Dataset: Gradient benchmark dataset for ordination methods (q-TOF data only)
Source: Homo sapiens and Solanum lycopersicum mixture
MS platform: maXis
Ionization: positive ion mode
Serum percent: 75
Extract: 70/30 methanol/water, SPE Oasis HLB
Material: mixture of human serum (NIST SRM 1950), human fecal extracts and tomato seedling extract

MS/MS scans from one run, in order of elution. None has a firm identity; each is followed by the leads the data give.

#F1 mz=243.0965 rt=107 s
mass:103.052 | RelativeIntensity:5.24;
mass:130.065 | RelativeIntensity:15.33;
mass:145.077 | RelativeIntensity:20.04 | ann:C9H9N2+ (C2H2N4O lost);
mass:146.080 | RelativeIntensity:3.32;
mass:157.063 | RelativeIntensity:3.60;
mass:170.070 | RelativeIntensity:32.79 | ann:C10H8N3+ (CH3N3O lost);
mass:171.072 | RelativeIntensity:3.81;
mass:172.087 | RelativeIntensity:100.00 | ann:C10H10N3+ (CHN3O lost);
mass:173.088 | RelativeIntensity:11.45;
mass:190.097 | RelativeIntensity:4.75;
mass:197.083 | RelativeIntensity:5.14;
mass:198.033 | RelativeIntensity:3.99;
mass:198.066 | RelativeIntensity:96.73;
mass:199.070 | RelativeIntensity:10.61;
mass:200.074 | RelativeIntensity:7.26;
mass:216.077 | RelativeIntensity:89.21;
mass:217.079 | RelativeIntensity:15.09;
mass:218.093 | RelativeIntensity:2.89
ID: C11H11N6O+; most likely C11H10N6O as [M+H]+. No structure assigned.

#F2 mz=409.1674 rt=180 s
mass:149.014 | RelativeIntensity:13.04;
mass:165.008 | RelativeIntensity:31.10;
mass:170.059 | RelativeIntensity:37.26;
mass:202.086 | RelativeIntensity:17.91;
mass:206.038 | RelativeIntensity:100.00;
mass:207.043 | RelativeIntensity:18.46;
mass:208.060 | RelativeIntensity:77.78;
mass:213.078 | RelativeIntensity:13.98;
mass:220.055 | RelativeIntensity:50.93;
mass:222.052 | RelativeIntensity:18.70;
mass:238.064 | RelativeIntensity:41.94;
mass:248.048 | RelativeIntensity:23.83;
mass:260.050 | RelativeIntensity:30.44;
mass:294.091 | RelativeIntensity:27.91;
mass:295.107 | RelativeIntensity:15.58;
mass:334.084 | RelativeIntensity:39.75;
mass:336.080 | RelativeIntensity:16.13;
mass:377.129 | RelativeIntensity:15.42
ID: Reads as metal adduct ion.

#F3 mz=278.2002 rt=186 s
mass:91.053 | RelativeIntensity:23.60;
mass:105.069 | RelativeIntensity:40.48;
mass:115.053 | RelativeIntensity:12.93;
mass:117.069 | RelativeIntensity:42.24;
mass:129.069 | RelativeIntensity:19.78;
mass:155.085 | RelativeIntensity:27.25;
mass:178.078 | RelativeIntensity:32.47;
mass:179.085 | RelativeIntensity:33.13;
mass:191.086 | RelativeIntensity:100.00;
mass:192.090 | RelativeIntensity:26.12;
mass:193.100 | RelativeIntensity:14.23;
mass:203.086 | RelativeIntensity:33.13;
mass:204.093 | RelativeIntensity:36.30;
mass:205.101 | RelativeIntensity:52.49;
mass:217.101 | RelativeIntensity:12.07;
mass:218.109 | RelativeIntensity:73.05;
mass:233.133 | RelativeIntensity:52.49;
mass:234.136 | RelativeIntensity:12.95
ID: Probably not a sample metabolite as such: calcium adduct ion, CaC12H32NO3+.

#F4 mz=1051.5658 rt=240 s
mass:127.040 | RelativeIntensity:7.28 | ann:C6H7O3+;
mass:133.051 | RelativeIntensity:10.50 | ann:C5H9O4+;
mass:145.049 | RelativeIntensity:56.20 | ann:C6H9O4+;
mass:163.059 | RelativeIntensity:75.98 | ann:C6H11O5+;
mass:253.191 | RelativeIntensity:8.39 | ann:C14H25N2O2+;
mass:259.079 | RelativeIntensity:8.45;
mass:271.201 | RelativeIntensity:12.09 | ann:C14H27N2O3+;
mass:272.204 | RelativeIntensity:8.45;
mass:289.217 | RelativeIntensity:30.86 | ann:C19H29O2+;
mass:295.102 | RelativeIntensity:29.69 | ann:C11H19O9+;
mass:296.106 | RelativeIntensity:10.62;
mass:325.110 | RelativeIntensity:26.34;
mass:397.315 | RelativeIntensity:11.85;
mass:415.321 | RelativeIntensity:87.99;
mass:416.326 | RelativeIntensity:28.10;
mass:431.312 | RelativeIntensity:6.63;
mass:433.334 | RelativeIntensity:100.00;
mass:434.344 | RelativeIntensity:17.25
ID: Tentatively Tomatine, CC1CCC2(NC1)OC1CC3C4CCC5CC(OC6OC(CO)C(OC7OC(CO)C(O)C(OC8OCC(O)C(O)C8O)C7OC7OC(CO)C(O)C(O)C7O)C(O)C6O)CCC5(C)C4CCC3(C)C1C2C or a related isomer (C50H83NO21, [M+NH4]+).

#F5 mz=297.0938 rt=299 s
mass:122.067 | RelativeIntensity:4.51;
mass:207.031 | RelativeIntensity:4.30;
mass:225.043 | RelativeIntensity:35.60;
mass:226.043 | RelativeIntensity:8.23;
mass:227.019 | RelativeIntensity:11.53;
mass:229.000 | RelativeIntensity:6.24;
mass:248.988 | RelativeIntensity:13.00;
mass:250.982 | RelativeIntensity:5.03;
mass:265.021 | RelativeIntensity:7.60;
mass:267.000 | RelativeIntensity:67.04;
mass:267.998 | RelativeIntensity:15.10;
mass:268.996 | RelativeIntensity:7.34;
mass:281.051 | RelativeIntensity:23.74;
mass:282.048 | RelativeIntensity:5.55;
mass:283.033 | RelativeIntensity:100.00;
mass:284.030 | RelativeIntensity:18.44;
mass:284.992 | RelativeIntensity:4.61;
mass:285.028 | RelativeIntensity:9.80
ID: Reads as siloxane background ion.

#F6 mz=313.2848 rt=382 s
mass:81.070 | RelativeIntensity:20.26 | ann:C6H9+;
mass:91.052 | RelativeIntensity:88.82 | ann:C7H7+;
mass:92.059 | RelativeIntensity:14.18;
mass:93.068 | RelativeIntensity:77.69 | ann:C7H9+;
mass:95.084 | RelativeIntensity:73.10 | ann:C7H11+;
mass:105.069 | RelativeIntensity:83.98 | ann:C8H9+;
mass:107.085 | RelativeIntensity:85.74 | ann:C8H11+;
mass:109.101 | RelativeIntensity:71.19 | ann:C8H13+;
mass:113.058 | RelativeIntensity:36.13;
mass:119.084 | RelativeIntensity:62.60 | ann:C9H11+ (C14H26 lost);
mass:121.101 | RelativeIntensity:100.00 | ann:C9H13+ (C14H24 lost);
mass:123.117 | RelativeIntensity:20.90 | ann:C9H15+ (C14H22 lost);
mass:133.099 | RelativeIntensity:54.49 | ann:C10H13+ (C13H24 lost);
mass:135.117 | RelativeIntensity:36.40 | ann:C10H15+ (C13H22 lost);
mass:147.117 | RelativeIntensity:30.74 | ann:C11H15+ (C12H22 lost);
mass:149.131 | RelativeIntensity:19.08 | ann:C11H17+ (C12H20 lost);
mass:161.130 | RelativeIntensity:24.88;
mass:295.266 | RelativeIntensity:32.35
ID: Best ion formula, uncertain: C23H37+.

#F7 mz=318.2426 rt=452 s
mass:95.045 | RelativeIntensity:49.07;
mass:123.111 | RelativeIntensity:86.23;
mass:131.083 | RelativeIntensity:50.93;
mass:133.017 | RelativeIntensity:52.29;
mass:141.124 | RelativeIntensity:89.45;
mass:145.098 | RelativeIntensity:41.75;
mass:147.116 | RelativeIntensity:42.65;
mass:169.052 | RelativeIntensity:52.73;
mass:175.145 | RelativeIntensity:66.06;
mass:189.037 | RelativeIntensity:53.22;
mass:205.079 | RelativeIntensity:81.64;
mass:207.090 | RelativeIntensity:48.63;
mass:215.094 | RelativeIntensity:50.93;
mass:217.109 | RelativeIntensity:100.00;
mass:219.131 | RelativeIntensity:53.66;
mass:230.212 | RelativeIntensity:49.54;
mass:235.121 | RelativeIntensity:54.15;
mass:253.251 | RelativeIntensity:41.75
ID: Best ion formula, uncertain: C20H32NO2+. Much of the strong signal is not assigned to this ion.

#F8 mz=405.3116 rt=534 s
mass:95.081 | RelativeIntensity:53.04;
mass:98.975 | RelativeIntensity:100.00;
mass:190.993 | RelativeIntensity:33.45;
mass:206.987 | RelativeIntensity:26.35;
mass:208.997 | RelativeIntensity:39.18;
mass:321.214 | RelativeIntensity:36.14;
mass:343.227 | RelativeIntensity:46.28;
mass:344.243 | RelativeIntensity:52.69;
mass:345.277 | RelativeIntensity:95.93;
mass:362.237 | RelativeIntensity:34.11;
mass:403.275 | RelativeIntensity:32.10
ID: Best ion formula, uncertain: C27H42NaO+. This ion alone may not settle the call.

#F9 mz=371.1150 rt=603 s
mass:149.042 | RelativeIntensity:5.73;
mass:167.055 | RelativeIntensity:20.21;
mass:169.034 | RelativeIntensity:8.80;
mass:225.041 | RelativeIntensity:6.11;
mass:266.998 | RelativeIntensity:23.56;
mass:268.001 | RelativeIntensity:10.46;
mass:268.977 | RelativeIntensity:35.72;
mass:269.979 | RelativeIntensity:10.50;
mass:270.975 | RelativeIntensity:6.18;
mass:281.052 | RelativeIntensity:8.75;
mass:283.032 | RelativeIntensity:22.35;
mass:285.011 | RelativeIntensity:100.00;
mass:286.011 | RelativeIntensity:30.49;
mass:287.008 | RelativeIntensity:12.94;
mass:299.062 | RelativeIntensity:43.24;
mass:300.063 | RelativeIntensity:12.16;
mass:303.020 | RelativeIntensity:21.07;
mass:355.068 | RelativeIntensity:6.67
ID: Reads as siloxane background ion.

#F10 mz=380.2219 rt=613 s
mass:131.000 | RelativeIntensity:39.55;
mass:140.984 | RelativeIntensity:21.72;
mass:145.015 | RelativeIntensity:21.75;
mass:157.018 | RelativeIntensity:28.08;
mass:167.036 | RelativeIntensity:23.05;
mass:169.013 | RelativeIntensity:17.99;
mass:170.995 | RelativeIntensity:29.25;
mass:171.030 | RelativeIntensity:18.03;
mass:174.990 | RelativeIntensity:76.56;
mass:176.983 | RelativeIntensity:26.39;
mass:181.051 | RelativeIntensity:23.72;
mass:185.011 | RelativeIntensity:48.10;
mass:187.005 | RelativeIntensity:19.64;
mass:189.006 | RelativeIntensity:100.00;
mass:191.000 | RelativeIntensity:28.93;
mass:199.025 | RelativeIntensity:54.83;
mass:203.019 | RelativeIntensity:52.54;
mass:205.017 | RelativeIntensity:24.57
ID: Reads as metal adduct ion.

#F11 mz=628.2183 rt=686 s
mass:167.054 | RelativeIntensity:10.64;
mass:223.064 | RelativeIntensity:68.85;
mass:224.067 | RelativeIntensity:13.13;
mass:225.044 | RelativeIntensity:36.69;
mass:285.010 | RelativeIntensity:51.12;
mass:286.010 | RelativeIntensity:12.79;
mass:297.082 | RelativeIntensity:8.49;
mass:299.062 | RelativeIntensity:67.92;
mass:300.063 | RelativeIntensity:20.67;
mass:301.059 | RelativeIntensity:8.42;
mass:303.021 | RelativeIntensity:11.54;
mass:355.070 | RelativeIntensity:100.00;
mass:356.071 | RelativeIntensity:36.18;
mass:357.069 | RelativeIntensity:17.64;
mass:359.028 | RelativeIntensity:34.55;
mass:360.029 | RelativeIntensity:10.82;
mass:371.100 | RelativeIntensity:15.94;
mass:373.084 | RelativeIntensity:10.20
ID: Reads as siloxane background ion.

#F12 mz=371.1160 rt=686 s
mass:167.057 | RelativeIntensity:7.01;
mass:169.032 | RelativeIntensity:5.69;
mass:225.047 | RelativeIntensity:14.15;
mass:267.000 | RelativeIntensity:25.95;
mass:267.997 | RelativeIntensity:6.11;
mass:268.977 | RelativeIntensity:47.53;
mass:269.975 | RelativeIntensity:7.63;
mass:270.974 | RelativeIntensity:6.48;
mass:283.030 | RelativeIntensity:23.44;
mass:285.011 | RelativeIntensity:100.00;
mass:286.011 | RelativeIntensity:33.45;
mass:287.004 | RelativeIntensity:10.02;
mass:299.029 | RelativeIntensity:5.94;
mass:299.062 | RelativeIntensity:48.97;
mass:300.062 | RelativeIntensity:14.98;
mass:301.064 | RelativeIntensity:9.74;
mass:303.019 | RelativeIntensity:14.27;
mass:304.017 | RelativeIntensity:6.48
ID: Reads as siloxane background ion.

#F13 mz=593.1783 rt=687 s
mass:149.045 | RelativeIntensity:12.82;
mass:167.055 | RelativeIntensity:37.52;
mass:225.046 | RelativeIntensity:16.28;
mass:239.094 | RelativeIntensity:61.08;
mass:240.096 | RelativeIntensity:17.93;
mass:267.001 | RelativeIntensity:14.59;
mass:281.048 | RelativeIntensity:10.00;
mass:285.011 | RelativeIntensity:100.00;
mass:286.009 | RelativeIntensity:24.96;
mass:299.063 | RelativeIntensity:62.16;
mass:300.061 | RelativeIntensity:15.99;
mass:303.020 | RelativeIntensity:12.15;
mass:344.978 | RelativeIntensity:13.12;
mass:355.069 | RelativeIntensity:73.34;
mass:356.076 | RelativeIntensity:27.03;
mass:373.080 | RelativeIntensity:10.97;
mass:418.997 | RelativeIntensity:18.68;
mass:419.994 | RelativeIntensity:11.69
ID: Reads as siloxane background ion.

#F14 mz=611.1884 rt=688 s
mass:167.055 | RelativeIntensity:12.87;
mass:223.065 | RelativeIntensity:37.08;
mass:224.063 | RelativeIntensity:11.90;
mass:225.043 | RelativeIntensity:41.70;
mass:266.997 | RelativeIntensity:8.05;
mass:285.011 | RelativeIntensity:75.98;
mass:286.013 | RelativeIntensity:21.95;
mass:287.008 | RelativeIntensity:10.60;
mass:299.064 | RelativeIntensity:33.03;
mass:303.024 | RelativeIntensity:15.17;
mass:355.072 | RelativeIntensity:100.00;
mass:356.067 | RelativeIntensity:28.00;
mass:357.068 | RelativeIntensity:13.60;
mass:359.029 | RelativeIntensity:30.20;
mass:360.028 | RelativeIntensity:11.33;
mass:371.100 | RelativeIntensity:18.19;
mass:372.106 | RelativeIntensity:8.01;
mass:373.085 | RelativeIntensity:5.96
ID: Reads as siloxane background ion.

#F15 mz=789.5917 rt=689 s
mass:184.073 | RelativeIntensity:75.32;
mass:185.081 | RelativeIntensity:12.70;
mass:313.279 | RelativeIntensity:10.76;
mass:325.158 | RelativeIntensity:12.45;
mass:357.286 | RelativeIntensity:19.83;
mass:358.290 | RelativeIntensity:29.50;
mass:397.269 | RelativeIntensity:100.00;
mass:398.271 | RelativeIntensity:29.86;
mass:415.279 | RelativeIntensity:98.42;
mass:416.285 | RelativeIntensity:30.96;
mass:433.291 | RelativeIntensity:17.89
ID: Best ion formula, uncertain: C46H82N2O6P+. This scan alone may not settle the call.

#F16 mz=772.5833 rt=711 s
mass:142.089 | RelativeIntensity:2.33;
mass:184.074 | RelativeIntensity:7.89;
mass:313.274 | RelativeIntensity:16.93 | ann:C19H37O3+;
mass:314.272 | RelativeIntensity:7.41;
mass:358.284 | RelativeIntensity:2.25;
mass:362.304 | RelativeIntensity:100.00 | ann:C23H40NO2+;
mass:363.260 | RelativeIntensity:2.60;
mass:363.306 | RelativeIntensity:19.57;
mass:380.318 | RelativeIntensity:5.58 | ann:C23H42NO3+;
mass:381.332 | RelativeIntensity:2.36
ID: Best ion formula, uncertain: C43H83NO8P+. This scan alone may not settle the call.
Ranked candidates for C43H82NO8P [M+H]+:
- CCCCCC=CCC=CCCCCCCCCCCCC(=O)NCCOP(=O)(O)OCC(O)COC(=O)CCCCCCCCCCCCCCC (0.15)
- CCCCCC=CCC=CCCCCCCCCCC(=O)NCCOP(=O)(O)OCC(O)COC(=O)CCCCCCCCCCCCCCCCC (0.05)
- CCCCCC=CCC=CCCCCCCCC(=O)NCCOP(=O)(O)OCC(O)COC(=O)CCCCCCCCCCCCCCCCCCC (0.03)
- other (0.77)

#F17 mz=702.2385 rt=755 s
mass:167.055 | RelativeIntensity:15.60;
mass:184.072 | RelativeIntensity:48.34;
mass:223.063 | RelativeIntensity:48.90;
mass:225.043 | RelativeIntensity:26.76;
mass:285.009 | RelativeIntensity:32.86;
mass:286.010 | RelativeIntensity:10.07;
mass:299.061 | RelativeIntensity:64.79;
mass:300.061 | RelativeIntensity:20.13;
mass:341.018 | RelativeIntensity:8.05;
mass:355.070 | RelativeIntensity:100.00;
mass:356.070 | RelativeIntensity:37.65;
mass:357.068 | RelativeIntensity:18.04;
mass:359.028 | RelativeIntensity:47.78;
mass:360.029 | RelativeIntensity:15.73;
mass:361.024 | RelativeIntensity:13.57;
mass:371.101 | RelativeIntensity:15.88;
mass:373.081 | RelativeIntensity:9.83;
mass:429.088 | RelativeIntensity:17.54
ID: Reads as siloxane background ion.

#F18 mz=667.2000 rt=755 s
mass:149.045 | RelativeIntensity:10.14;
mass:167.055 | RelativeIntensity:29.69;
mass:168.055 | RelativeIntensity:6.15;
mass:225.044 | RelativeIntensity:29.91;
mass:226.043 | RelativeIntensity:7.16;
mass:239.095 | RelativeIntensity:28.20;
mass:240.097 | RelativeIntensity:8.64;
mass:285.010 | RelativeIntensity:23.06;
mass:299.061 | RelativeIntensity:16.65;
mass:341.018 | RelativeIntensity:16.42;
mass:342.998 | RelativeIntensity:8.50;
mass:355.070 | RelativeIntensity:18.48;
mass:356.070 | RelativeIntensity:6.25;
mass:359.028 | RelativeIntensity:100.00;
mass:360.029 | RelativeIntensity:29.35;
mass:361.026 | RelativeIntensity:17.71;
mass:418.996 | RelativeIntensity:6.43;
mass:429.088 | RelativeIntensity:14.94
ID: Reads as siloxane background ion.

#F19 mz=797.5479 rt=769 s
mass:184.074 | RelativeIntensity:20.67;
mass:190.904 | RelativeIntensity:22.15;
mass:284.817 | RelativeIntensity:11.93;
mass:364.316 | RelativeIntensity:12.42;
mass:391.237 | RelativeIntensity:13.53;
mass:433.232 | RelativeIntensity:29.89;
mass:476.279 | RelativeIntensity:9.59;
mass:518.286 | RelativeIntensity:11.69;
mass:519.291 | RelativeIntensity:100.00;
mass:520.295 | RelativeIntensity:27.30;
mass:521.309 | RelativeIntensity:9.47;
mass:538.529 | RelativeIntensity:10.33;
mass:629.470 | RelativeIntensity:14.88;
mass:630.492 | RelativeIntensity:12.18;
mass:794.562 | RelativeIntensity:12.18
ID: Best ion formula, uncertain: C41H79N2NaO9P+. This spectrum alone may not be enough to confirm it.

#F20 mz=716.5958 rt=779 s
mass:153.049 | RelativeIntensity:4.88;
mass:158.077 | RelativeIntensity:5.67;
mass:202.165 | RelativeIntensity:4.50;
mass:252.267 | RelativeIntensity:25.07 | ann:C17H34N+;
mass:254.246 | RelativeIntensity:5.88 | ann:C16H32NO+;
mass:264.268 | RelativeIntensity:100.00 | ann:C18H34N+;
mass:265.274 | RelativeIntensity:24.06;
mass:266.283 | RelativeIntensity:5.62 | ann:C18H36N+;
mass:277.179 | RelativeIntensity:4.61 | ann:C17H25O3+;
mass:282.274 | RelativeIntensity:16.59;
mass:305.172 | RelativeIntensity:4.77;
mass:307.186 | RelativeIntensity:6.30;
mass:506.494 | RelativeIntensity:9.70 | ann:C33H64NO2+;
mass:518.491 | RelativeIntensity:11.60 | ann:C34H64NO2+ (C7H19O4P lost);
mass:519.490 | RelativeIntensity:5.40;
mass:520.498 | RelativeIntensity:4.40;
mass:536.505 | RelativeIntensity:17.65 | ann:C34H66NO3+ (C7H17O3P lost);
mass:537.498 | RelativeIntensity:7.10 | ann:C38H65O+ (C3H18NO5P lost)
ID: Tentatively the lipid CerP 41:1;O2 (C41H82NO6P, [M+H]+).

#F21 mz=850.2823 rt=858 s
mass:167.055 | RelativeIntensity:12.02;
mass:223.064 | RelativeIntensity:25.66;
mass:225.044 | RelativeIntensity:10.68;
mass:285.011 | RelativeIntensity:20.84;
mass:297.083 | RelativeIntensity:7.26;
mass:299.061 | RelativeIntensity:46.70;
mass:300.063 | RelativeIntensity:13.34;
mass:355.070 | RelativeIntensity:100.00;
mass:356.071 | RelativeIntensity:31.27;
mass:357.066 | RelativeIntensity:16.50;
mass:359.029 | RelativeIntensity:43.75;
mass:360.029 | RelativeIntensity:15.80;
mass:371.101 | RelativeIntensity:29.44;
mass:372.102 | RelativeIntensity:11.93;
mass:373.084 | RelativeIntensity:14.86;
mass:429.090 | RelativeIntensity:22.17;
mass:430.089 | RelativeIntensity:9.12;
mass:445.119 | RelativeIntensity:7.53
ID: Reads as siloxane background ion.

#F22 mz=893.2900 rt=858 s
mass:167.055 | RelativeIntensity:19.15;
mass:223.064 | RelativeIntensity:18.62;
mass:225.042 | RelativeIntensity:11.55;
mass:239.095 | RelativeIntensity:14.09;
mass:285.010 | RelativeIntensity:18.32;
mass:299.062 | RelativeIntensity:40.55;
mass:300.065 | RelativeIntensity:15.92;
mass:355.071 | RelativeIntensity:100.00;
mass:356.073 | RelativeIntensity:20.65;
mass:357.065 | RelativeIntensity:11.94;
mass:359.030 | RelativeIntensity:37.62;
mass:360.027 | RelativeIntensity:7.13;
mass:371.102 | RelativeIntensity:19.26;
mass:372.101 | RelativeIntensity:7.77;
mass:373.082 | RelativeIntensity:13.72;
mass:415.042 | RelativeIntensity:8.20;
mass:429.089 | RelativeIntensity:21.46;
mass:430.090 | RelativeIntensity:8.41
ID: Reads as siloxane background ion.

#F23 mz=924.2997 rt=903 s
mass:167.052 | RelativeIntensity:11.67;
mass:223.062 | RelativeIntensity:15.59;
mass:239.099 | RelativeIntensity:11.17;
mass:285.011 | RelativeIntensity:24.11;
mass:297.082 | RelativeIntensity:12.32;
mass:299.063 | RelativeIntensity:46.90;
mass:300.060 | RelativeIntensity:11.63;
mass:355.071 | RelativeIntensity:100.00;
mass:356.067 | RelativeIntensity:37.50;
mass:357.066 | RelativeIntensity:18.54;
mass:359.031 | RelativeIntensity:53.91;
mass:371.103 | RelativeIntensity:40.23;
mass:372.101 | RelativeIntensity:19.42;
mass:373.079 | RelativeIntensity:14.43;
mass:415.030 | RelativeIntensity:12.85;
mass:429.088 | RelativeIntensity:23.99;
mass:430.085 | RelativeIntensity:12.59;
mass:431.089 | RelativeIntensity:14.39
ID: Reads as siloxane background ion.

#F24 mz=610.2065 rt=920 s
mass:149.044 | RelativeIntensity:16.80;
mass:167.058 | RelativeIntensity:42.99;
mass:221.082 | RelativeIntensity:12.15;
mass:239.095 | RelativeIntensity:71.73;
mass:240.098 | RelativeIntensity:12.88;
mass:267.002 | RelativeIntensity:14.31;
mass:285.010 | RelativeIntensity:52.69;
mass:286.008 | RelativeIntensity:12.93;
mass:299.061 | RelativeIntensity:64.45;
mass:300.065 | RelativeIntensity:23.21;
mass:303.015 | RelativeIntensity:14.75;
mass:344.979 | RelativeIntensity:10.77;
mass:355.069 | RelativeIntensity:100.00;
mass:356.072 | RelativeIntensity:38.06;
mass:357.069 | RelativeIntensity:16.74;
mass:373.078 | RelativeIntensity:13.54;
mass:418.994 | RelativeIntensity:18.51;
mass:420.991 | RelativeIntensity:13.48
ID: Reads as siloxane background ion.
